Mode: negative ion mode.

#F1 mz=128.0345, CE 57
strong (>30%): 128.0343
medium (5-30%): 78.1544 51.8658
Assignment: Ion formula probably C5H6NO3-. A better scan would help confirm this. RT = 105 s

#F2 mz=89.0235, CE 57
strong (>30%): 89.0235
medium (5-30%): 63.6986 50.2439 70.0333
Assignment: Ion formula probably C3H5O3-. Possibly formed in the source. RT = 96 s

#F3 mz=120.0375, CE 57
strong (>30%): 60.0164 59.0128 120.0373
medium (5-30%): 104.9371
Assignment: Ion formula probably C4H7O4-. The selected precursor is its M+1 isotope peak. RT = 96 s

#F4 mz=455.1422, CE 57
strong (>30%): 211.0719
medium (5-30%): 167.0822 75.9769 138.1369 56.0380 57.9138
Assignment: Formula candidates: C18H23N4O10- (68% of fragment height). RT = 103 s

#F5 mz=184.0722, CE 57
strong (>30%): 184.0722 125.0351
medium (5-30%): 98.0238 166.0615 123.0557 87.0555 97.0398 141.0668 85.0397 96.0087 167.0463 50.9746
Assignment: [M-H]- of C7H11N3O3; a weak lead is 2-(5-methyl-3,6-dioxopiperazin-2-yl)acetamide, CC1NC(=O)C(CC(N)=O)NC1=O or something close to it. Class: Carboxylic acids and derivatives. RT = 100 s.
Annotated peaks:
  184.0722: C7H10N3O3- precursor
  167.0463: C7H7N2O3- (loss of NH3)
  166.0615: C7H8N3O2- (loss of H2O)
  141.0668: C6H9N2O2- (loss of HNCO)
  125.0351: C5H5N2O2- (loss of C2H5NO)
  123.0557: C6H7N2O- (loss of CH3NO2)
  98.0238: C4H4NO2- (loss of C3H6N2O)
  97.0398: C4H5N2O- (loss of C3H5NO2)
  96.0087: C4H2NO2- (loss of C3H8N2O)
  87.0555: C3H7N2O- (loss of C4H3NO2)
  85.0397: C3H5N2O- (loss of C4H5NO2)
Candidates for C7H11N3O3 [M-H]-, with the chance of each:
  68% 2-(5-methyl-3,6-dioxopiperazin-2-yl)acetamide, CC1NC(=O)C(CC(N)=O)NC1=O
  32% other

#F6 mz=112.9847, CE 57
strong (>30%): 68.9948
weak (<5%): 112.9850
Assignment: [M-H]- of C2HF3O2, probably Trifluoroacetic acid, O=C(O)C(F)(F)F. Class: Carboxylic acids and derivatives. A better scan would help confirm this. RT = 107 s.
Annotated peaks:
  112.9850: C2F3O2- precursor
  68.9948: CF3- (loss of CO2)
Candidates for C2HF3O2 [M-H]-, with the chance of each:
  77% Trifluoroacetic acid, O=C(O)C(F)(F)F
  23% other

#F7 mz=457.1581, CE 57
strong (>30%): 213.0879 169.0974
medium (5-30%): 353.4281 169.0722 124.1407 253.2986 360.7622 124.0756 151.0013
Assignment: Formula candidates: C18H25N4O10- (67% of fragment height). RT = 102 s

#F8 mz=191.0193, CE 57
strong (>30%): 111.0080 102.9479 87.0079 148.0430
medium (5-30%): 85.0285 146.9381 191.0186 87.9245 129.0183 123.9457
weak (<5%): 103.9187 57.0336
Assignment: [M-H]- of C6H8O7, probably Citric acid, O=C(O)CC(O)(CC(=O)O)C(=O)O. Class: Carboxylic acids and derivatives. The spectrum may be mixed. RT = 105 s.
Annotated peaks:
  191.0186: C6H7O7- precursor
  129.0183: C5H5O4- (loss of CH2O3)
  111.0080: C5H3O3- (loss of CH4O4)
  87.0079: C3H3O3- (loss of C3H4O4)
  85.0285: C4H5O2- (loss of C2H2O5)
  57.0336: C3H5O- (loss of C3H2O6)
Candidates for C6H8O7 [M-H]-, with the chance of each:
  87% Citric acid, O=C(O)CC(O)(CC(=O)O)C(=O)O
  13% other

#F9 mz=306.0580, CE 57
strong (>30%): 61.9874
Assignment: Likely inorganic or metal-containing ion. RT = 100 s

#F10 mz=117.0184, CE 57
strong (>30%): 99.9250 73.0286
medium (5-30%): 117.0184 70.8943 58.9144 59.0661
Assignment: Ion formula probably C4H5O4-. RT = 107 s

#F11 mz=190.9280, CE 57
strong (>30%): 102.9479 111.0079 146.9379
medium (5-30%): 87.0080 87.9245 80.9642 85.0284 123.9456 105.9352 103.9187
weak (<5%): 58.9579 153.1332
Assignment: Likely inorganic or metal-containing ion. The spectrum may be mixed. RT = 99 s

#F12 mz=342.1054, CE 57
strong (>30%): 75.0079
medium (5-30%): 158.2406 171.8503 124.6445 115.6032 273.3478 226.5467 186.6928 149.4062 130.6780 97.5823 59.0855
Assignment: Ion formula probably C12H16N5O7-. RT = 107 s.
Annotated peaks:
  75.0079: C2H3O3-
  59.0855: C4H11-

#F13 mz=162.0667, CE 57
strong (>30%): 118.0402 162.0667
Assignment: Ion formula probably C8H8N3O-. RT = 101 s.
Annotated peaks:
  162.0667: C8H8N3O- precursor
  118.0402: C6H4N3- (loss of C2H4O)

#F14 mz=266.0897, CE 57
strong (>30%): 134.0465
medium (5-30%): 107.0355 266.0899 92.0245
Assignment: [M-H]- of C10H13N5O4, probably Adenosine, Nc1ncnc2c1ncn2C1OC(CO)C(O)C1O. RT = 103 s.
Annotated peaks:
  266.0899: C10H12N5O4- precursor
  134.0465: C5H4N5- deprotonated adenine
  92.0245: C4H2N3- (loss of C6H10N2O4)
Candidates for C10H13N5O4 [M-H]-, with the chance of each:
  78% Adenosine, Nc1ncnc2c1ncn2C1OC(CO)C(O)C1O
  22% other

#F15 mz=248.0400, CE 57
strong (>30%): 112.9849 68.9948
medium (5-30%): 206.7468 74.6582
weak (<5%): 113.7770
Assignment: [M+CF3COO]- of C5H5N5, probably Adenine, Nc1nc[nH]c2ncnc1-2. Another ion of the same compound would help confirm this. RT = 96 s.
Annotated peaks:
  112.9849: C2F3O2- (loss of C5H5N5)
  68.9948: CF3- (loss of C6H5N5O2)

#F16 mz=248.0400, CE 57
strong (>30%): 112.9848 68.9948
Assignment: [M+CF3COO]- of C5H5N5, probably Adenine, Nc1nc[nH]c2ncnc1-2. Another ion of the same compound would help confirm this. RT = 100 s.
Annotated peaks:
  112.9848: C2F3O2- (loss of C5H5N5)
  68.9948: CF3- (loss of C6H5N5O2)

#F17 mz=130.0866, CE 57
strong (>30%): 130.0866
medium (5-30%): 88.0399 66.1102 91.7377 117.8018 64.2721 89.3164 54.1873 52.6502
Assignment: The ion is C6H12NO2-. A better scan would help confirm this. RT = 105 s

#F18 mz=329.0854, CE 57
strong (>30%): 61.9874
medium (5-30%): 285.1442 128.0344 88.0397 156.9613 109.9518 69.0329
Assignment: Unknown. RT = 105 s

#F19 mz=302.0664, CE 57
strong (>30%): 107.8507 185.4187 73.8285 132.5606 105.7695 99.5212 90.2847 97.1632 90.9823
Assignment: The ion is C10H13ClN5O4-. Another ion of the same compound would help confirm this. Much of the strong signal is not assigned to this ion. RT = 104 s

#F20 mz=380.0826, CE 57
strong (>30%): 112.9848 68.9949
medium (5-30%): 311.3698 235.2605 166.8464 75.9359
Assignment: [M+CF3COO]- of C10H13N5O4, probably Adenosine, Nc1ncnc2c1ncn2C1OC(CO)C(O)C1O. Another ion of the same compound would help confirm this. RT = 108 s.
Annotated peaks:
  112.9848: C2F3O2-
  68.9949: CF3-

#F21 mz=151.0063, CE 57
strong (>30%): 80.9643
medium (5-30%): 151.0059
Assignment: [M-H]- of C4H8O4S, probably 3-oxobutane-1-sulfonic acid, CC(=O)CCS(=O)(=O)O. Class: Organic sulfonic acids and derivatives. RT = 98 s.
Annotated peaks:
  151.0059: C4H7O4S- precursor
  80.9643: HO3S- (loss of C4H6O)
Candidates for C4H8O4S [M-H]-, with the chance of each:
  71% 3-oxobutane-1-sulfonic acid, CC(=O)CCS(=O)(=O)O
  29% other

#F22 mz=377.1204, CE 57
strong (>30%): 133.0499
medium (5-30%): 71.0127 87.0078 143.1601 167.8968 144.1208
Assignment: Formula candidates: C12H26O11P- (70% of fragment height); C14H21N2O10- (70% of fragment height). Assuming C12H26O11P-: assigned ions: 133.0499 C5H9O4-, 87.0078 C3H3O3-, 71.0127 C3H3O2-. RT = 99 s

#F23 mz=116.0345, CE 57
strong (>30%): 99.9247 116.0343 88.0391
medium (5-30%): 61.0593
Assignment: The ion is C4H6NO3-. A better scan would help confirm this. RT = 98 s

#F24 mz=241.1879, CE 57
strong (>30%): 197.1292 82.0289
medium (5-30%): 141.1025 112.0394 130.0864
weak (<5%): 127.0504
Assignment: Unassigned. The spectrum may be mixed. RT = 97 s

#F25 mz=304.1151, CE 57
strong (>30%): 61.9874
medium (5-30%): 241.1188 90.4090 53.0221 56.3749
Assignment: Ion formula probably C11H18N3O7-. A better scan would help confirm this. RT = 97 s

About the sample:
MS platform: Thermo Q Exactive HF hybrid Orbitrap
Run type: pooled QC
Sample metadata: sample source: bacterial growth media; factor: Pool; material: Media
Title: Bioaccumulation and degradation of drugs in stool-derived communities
